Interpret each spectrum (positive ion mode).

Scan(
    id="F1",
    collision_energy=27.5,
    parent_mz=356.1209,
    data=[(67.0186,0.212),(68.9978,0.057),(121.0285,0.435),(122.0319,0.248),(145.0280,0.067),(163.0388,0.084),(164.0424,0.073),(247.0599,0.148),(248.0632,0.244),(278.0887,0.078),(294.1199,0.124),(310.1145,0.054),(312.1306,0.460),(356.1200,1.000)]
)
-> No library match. No formula scored well. Precursor loses CO2 to 312.1306.

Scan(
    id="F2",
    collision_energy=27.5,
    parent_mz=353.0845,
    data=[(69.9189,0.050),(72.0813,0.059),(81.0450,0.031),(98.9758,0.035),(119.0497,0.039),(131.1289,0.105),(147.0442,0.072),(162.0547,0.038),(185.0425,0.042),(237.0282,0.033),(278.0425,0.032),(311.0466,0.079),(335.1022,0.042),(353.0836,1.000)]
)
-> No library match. No formula scored well. By mass alone: 131.1289 C5H15N4+, 81.0450 C4H5N2+, 72.0813 C4H10N+.

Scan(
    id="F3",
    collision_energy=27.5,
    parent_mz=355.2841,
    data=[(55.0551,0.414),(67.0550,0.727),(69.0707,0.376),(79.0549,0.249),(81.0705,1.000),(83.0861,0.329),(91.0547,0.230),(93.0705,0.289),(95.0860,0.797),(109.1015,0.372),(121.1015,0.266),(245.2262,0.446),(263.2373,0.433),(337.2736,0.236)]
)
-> Likely formula C21H38O4 ([M+H]+, ion C21H39O4+).
Peak assignments: 55.0551 C4H7+ | 67.0550 C5H7+ | 69.0707 C5H9+ | 79.0549 C6H7+ | 81.0705 C6H9+ | 83.0861 C6H11+ | 91.0547 C7H7+ | 93.0705 C7H9+ | 95.0860 C7H11+ | 109.1015 C8H13+ | 121.1015 C9H13+ | 245.2262 C18H29+ (loss of C3H10O4) | 263.2373 C18H31O+ (loss of C3H8O3) | 337.2736 C21H37O3+ (loss of H2O)

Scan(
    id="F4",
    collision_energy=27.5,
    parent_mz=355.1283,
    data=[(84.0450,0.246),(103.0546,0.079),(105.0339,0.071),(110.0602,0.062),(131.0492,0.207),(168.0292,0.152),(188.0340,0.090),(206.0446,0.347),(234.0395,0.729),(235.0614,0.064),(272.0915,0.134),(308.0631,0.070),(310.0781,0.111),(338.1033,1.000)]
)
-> Tentative composition C19H19N2O5+.
Peak assignments: 84.0450 C4H6NO+ | 103.0546 C8H7+ | 105.0339 C7H5O+ | 110.0602 C6H8NO+ | 131.0492 C9H7O+ | 168.0292 C7H6NO4+ (loss of C12H13NO) | 188.0340 C10H6NO3+ (loss of C9H13NO2) | 206.0446 C10H8NO4+ (loss of C9H11NO) | 234.0395 C11H8NO5+ (loss of C8H11N) | 272.0915 C15H14NO4+ (loss of C4H5NO) | 338.1033 C19H16NO5+ (loss of NH3)

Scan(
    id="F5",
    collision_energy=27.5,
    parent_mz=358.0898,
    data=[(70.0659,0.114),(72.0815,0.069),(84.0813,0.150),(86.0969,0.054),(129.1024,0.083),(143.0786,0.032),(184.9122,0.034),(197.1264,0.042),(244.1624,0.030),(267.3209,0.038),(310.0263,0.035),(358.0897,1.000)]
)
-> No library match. No formula scored well. By mass alone: 129.1024 C6H13N2O+, 86.0969 C5H12N+, 84.0813 C5H10N+.

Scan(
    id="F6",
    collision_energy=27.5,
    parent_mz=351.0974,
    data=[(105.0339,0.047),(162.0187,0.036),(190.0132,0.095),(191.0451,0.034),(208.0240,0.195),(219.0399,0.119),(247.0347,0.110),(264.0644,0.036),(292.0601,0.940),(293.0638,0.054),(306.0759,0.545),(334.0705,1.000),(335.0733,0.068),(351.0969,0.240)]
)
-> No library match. Formula candidates: C19H15N2O5+ (85% of fragment height); C11H19N4O7S+ (87% of fragment height). Assuming C19H15N2O5+: fragment formulas: 334.0705 C19H12NO5+, 306.0759 C18H12NO4+, 292.0601 C17H10NO4+, 247.0347 C11H7N2O5+, 219.0399 C10H7N2O4+, 208.0240 C9H6NO5+, 105.0339 C7H5O+. Precursor loses NH3 to 334.0705, CH3NO to 306.0759.

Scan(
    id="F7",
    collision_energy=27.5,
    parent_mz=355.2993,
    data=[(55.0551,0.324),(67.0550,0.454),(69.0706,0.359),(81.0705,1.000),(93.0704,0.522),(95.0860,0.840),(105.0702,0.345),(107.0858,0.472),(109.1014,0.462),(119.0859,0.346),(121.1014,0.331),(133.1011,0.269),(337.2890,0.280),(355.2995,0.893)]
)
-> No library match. No formula scored well. Precursor loses H2O to 337.2890. By mass alone: 133.1011 C10H13+, 121.1014 C9H13+, 119.0859 C9H11+, 109.1014 C8H13+, 107.0858 C8H11+, 105.0702 C8H9+, 95.0860 C7H11+, 93.0704 C7H9+, 81.0705 C6H9+.

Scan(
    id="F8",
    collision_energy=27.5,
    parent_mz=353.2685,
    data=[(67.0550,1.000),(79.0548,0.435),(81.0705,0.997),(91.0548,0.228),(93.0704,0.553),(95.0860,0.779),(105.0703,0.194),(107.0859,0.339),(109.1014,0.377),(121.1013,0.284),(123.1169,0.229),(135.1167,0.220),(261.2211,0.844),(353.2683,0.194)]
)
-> A weak lead: MG 18:3, C21H36O4, [M+H]+.
Peak assignments: 67.0550 C5H7+ | 79.0548 C6H7+ | 81.0705 C6H9+ | 91.0548 C7H7+ | 93.0704 C7H9+ | 95.0860 C7H11+ | 105.0703 C8H9+ | 107.0859 C8H11+ | 109.1014 C8H13+ | 121.1013 C9H13+ | 123.1169 C9H15+ | 135.1167 C10H15+ | 261.2211 C18H29O+ (loss of C3H8O3) | 353.2683 C21H37O4+ (precursor)

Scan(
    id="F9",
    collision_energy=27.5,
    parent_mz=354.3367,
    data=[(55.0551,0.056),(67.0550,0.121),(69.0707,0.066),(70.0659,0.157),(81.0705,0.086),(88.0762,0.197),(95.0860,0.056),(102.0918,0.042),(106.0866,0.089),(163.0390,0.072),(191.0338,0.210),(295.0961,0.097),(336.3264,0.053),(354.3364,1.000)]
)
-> Ion formula C22H44NO2+; adduct and structure open.
Peak assignments: 55.0551 C4H7+ | 67.0550 C5H7+ | 69.0707 C5H9+ | 70.0659 C4H8N+ | 81.0705 C6H9+ | 88.0762 C4H10NO+ | 95.0860 C7H11+ | 102.0918 C5H12NO+ | 106.0866 C4H12NO2+ | 336.3264 C22H42NO+ (loss of H2O) | 354.3364 C22H44NO2+ (precursor)
Structure candidates for C22H43NO2 [M+H]+, most likely first: CCCCCC=CCC=CCCCCCCCCN(CCO)CCO 0.32 | something else 0.68

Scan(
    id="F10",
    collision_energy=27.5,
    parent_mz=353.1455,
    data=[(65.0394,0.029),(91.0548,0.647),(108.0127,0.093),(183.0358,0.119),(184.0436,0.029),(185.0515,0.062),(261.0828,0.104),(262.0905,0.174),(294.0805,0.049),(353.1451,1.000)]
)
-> [M]+ of C25H22P: Benzyltriphenylphosphonium, c1ccc(C[P+](c2ccccc2)(c2ccccc2)c2ccccc2)cc1.

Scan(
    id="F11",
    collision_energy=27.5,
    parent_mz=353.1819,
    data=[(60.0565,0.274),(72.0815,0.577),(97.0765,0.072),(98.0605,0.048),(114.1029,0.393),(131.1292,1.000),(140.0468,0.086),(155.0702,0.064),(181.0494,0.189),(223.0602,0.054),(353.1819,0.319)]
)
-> Likely formula C16H24N4O5 ([M+H]+, ion C16H25N4O5+).
Peak assignments: 72.0815 C4H10N+ | 97.0765 C5H9N2+ | 98.0605 C5H8NO+ | 114.1029 C5H12N3+ | 131.1292 C5H15N4+ | 155.0702 C8H11O3+ (loss of C8H14N4O2) | 181.0494 C9H9O4+ (loss of C7H16N4O) | 223.0602 C11H11O5+ (loss of C5H14N4) | 353.1819 C16H25N4O5+ (precursor)

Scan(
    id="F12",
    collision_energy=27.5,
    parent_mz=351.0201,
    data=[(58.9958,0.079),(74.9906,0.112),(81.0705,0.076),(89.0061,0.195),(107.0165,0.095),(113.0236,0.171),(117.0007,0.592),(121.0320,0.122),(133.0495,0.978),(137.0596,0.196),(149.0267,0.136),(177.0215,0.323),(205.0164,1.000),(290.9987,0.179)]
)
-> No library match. Formula candidates: C15H12ClN2O4S+ (90% of fragment height). Precursor loses C2H4O2 to 290.9987. By mass alone: 133.0495 C5H9O4+, 113.0236 C5H5O3+, 81.0705 C6H9+.

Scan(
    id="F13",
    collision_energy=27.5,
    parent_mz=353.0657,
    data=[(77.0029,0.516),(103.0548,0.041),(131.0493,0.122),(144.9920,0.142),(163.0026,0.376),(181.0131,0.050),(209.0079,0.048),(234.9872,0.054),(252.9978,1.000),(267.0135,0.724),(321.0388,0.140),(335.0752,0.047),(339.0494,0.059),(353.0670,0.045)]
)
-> Tentative composition C19H13O7+. Some main peaks are unassigned, so the spectrum may be mixed.

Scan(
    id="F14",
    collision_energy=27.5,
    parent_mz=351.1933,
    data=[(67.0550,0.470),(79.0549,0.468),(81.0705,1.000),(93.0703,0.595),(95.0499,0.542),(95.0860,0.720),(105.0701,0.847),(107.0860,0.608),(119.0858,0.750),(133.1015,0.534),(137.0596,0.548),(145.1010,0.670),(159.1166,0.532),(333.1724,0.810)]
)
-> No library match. No formula scored well. By mass alone: 159.1166 C12H15+, 145.1010 C11H13+, 133.1015 C10H13+, 119.0858 C9H11+, 107.0860 C8H11+, 105.0701 C8H9+, 95.0860 C7H11+, 93.0703 C7H9+, 81.0705 C6H9+, 79.0549 C6H7+.

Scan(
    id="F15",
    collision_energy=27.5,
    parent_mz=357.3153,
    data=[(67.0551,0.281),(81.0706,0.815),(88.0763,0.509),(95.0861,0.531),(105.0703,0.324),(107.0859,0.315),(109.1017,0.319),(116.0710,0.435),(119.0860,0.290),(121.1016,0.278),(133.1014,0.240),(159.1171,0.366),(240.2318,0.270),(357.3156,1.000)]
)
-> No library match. No formula scored well. By mass alone: 159.1171 C12H15+, 133.1014 C10H13+, 121.1016 C9H13+, 119.0860 C9H11+, 116.0710 C5H10NO2+, 109.1017 C8H13+, 107.0859 C8H11+, 105.0703 C8H9+, 95.0861 C7H11+, 88.0763 C4H10NO+, 81.0706 C6H9+.

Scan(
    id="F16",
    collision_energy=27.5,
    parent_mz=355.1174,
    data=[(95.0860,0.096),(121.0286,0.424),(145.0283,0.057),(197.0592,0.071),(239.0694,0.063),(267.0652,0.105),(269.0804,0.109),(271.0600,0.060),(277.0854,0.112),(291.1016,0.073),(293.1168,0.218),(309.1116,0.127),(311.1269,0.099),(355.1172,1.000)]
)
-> Likely formula C20H18O6 ([M+H]+, ion C20H19O6+).
Peak assignments: 95.0860 C7H11+ | 121.0286 C7H5O2+ | 145.0283 C9H5O2+ | 197.0592 C13H9O2+ (loss of C7H10O4) | 267.0652 C16H11O4+ (loss of C4H8O2) | 269.0804 C16H13O4+ (loss of C4H6O2) | 271.0600 C15H11O5+ (loss of C5H8O) | 277.0854 C18H13O3+ (loss of C2H6O3) | 291.1016 C19H15O3+ (loss of CH2O2 + H2O) | 293.1168 C19H17O3+ (loss of CH2O3) | 309.1116 C19H17O4+ (loss of CH2O2) | 355.1172 C20H19O6+ (precursor)

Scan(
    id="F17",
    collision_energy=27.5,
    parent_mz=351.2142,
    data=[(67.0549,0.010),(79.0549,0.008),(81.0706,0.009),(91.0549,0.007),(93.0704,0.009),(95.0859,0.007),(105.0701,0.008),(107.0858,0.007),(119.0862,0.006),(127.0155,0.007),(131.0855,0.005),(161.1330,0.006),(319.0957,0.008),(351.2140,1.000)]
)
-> Tentative composition C18H32NaO5+. This spectrum alone may not be enough to confirm it.
Peak assignments: 67.0549 C5H7+ | 79.0549 C6H7+ | 81.0706 C6H9+ | 91.0549 C7H7+ | 93.0704 C7H9+ | 95.0859 C7H11+ | 105.0701 C8H9+ | 107.0858 C8H11+ | 119.0862 C9H11+ | 131.0855 C10H11+ | 161.1330 C12H17+ (loss of C6H15NaO5) | 351.2140 C18H32NaO5+ (precursor)

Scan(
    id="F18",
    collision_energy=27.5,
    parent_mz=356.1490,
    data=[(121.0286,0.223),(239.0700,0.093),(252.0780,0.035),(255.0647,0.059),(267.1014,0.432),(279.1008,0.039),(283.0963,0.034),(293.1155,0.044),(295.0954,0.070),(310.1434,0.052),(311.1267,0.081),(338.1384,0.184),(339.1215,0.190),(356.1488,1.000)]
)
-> Likely formula C20H21NO5 ([M+H]+, ion C20H22NO5+).
Peak assignments: 121.0286 C7H5O2+ | 239.0700 C15H11O3+ (loss of C5H11NO2) | 255.0647 C15H11O4+ (loss of C5H11NO) | 267.1014 C17H15O3+ (loss of C3H7NO2) | 283.0963 C17H15O4+ (loss of C3H7NO) | 310.1434 C19H20NO3+ (loss of CH2O2) | 338.1384 C20H20NO4+ (loss of H2O) | 356.1488 C20H22NO5+ (precursor)

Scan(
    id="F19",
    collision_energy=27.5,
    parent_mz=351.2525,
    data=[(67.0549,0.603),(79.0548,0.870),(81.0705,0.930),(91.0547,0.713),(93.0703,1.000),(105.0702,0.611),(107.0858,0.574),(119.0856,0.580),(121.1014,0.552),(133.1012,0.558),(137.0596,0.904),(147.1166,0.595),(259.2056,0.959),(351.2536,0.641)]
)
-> Likely formula C21H34O4 ([M+H]+, ion C21H35O4+).
Peak assignments: 67.0549 C5H7+ | 79.0548 C6H7+ | 81.0705 C6H9+ | 91.0547 C7H7+ | 93.0703 C7H9+ | 105.0702 C8H9+ | 107.0858 C8H11+ | 119.0856 C9H11+ | 121.1014 C9H13+ | 133.1012 C10H13+ | 137.0596 C8H9O2+ | 147.1166 C11H15+ | 259.2056 C18H27O+ (loss of C3H8O3) | 351.2536 C21H35O4+ (precursor)

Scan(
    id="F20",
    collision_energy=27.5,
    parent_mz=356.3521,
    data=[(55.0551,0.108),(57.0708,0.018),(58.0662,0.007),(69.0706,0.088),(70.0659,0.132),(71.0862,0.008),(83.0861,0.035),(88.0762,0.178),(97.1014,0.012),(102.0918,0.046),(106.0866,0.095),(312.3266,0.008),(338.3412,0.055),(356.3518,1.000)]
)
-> Likely n-oleyldiethanolamine, CCCCCCCCC=CCCCCCCCCN(CCO)CCO or a close isomer (C22H45NO2, [M+H]+).
Peak assignments: 55.0551 C4H7+ | 57.0708 C4H9+ | 69.0706 C5H9+ | 70.0659 C4H8N+ | 71.0862 C5H11+ | 83.0861 C6H11+ | 88.0762 C4H10NO+ | 97.1014 C7H13+ | 102.0918 C5H12NO+ | 106.0866 C4H12NO2+ | 312.3266 C20H42NO+ (loss of C2H4O) | 338.3412 C22H44NO+ (loss of H2O) | 356.3518 C22H46NO2+ (precursor)
Structure candidates for C22H45NO2 [M+H]+, most likely first: n-oleyldiethanolamine, CCCCCCCCC=CCCCCCCCCN(CCO)CCO 0.72 | something else 0.28

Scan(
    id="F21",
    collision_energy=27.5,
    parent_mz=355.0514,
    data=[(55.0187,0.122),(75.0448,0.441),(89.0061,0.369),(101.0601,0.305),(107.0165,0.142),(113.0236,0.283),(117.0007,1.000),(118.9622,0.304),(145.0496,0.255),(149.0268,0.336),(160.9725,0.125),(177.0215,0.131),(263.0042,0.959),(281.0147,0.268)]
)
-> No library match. No formula scored well. By mass alone: 145.0496 C6H9O4+, 113.0236 C5H5O3+, 101.0601 C5H9O2+.

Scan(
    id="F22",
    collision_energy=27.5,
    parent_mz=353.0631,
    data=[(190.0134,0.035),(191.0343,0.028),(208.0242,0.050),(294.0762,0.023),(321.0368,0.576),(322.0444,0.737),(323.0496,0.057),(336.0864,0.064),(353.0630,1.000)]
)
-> Likely formula C17H14O7 ([M+Na]+, ion C17H14NaO7+).
Peak assignments: 321.0368 C16H10NaO6+ (loss of CH4O) | 322.0444 C16H11NaO6+• | 353.0630 C17H14NaO7+ (precursor)
Structure candidates for C17H14O7 [M+Na]+, most likely first: Engyodontiumone A, COC(=O)c1c(OC)ccc2oc3cc(CO)cc(O)c3c(=O)c12 0.12 | something else 0.88

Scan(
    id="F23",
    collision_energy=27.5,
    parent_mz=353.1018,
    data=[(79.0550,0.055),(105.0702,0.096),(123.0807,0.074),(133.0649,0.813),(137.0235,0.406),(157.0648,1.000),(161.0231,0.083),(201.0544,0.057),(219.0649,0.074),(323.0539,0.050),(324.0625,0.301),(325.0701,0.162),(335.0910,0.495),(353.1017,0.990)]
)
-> Likely formula C20H16O6 ([M+H]+, ion C20H17O6+).
Peak assignments: 79.0550 C6H7+ | 105.0702 C8H9+ | 123.0807 C8H11O+ | 133.0649 C9H9O+ | 137.0235 C7H5O3+ | 157.0648 C11H9O+ (loss of C9H8O5) | 161.0231 C9H5O3+ (loss of C11H12O3) | 201.0544 C12H9O3+ (loss of C8H8O3) | 219.0649 C12H11O4+ (loss of C8H6O2) | 324.0625 C18H12O6+• | 325.0701 C18H13O6+ (loss of C2H4) | 335.0910 C20H15O5+ (loss of H2O) | 353.1017 C20H17O6+ (precursor)

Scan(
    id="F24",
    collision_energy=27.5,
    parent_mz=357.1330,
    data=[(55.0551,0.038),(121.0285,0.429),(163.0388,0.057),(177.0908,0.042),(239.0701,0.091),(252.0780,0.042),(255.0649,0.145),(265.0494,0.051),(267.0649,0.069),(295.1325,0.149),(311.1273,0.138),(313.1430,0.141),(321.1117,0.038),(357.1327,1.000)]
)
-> Likely formula C20H20O6 ([M+H]+, ion C20H21O6+).
Peak assignments: 55.0551 C4H7+ | 121.0285 C7H5O2+ | 163.0388 C9H7O3+ (loss of C11H14O3) | 177.0908 C11H13O2+ (loss of C9H8O4) | 239.0701 C15H11O3+ (loss of C5H10O3) | 255.0649 C15H11O4+ (loss of C5H10O2) | 267.0649 C16H11O4+ (loss of C4H10O2) | 295.1325 C19H19O3+ (loss of CH2O3) | 311.1273 C19H19O4+ (loss of CH2O2) | 313.1430 C19H21O4+ (loss of CO2) | 321.1117 C20H17O4+ (loss of 2 H2O) | 357.1327 C20H21O6+ (precursor)

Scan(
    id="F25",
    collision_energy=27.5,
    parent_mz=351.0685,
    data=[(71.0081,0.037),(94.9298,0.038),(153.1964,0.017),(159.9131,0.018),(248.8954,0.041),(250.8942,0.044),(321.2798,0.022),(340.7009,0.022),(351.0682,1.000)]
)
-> Likely inorganic or metal-containing ion.

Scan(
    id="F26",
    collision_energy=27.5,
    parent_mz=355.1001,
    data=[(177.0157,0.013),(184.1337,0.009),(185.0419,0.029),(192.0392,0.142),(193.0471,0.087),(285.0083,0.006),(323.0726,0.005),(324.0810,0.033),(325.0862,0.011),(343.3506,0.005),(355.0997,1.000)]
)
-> [M+Na]+ of C14H20O9; a weak lead is Leonuriside A, COc1cc(O)cc(OC)c1OC1OC(CO)C(O)C(O)C1O or something close to it. Class: Organooxygen compounds.
Peak assignments: 177.0157 C7H6NaO4+ (loss of C7H14O5) | 185.0419 C6H10NaO5+ (loss of C8H10O4) | 192.0392 C8H9NaO4+• | 193.0471 C8H10NaO4+ (loss of C6H10O5) | 324.0810 C13H17NaO8+• | 355.0997 C14H20NaO9+ (precursor)
Structure candidates for C14H20O9 [M+Na]+, most likely first: Leonuriside A, COc1cc(O)cc(OC)c1OC1OC(CO)C(O)C(O)C1O 0.32 | Koaburaside, COc1cc(OC2OC(CO)C(O)C(O)C2O)cc(OC)c1O 0.16 | something else 0.52

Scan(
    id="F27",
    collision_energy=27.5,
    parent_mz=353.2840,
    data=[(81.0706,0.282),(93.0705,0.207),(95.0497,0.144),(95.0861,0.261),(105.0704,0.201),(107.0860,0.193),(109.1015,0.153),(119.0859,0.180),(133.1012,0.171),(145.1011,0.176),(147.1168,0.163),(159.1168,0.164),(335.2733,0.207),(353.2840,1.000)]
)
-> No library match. No formula scored well. Precursor loses H2O to 335.2733. By mass alone: 159.1168 C12H15+, 147.1168 C11H15+, 145.1011 C11H13+, 133.1012 C10H13+, 119.0859 C9H11+, 109.1015 C8H13+, 107.0860 C8H11+, 105.0704 C8H9+, 95.0861 C7H11+, 95.0497 C6H7O+, 93.0705 C7H9+.

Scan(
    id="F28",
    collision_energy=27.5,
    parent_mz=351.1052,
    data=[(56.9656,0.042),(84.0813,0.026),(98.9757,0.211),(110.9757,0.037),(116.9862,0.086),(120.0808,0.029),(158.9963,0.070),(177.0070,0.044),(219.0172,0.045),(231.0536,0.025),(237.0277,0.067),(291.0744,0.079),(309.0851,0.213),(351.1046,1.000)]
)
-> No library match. No formula scored well. By mass alone: 120.0808 C8H10N+, 84.0813 C5H10N+.

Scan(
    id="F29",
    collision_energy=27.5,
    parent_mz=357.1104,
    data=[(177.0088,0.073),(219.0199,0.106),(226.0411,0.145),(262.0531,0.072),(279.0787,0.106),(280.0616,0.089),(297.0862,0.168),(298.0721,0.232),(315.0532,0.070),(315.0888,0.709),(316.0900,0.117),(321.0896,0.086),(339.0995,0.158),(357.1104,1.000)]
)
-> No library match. No formula scored well. Precursor loses H2O to 339.0995, 2 H2O to 321.0896.

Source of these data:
Source given for the study: Scutellaria barbata
Instrument: Q Exactive
Project: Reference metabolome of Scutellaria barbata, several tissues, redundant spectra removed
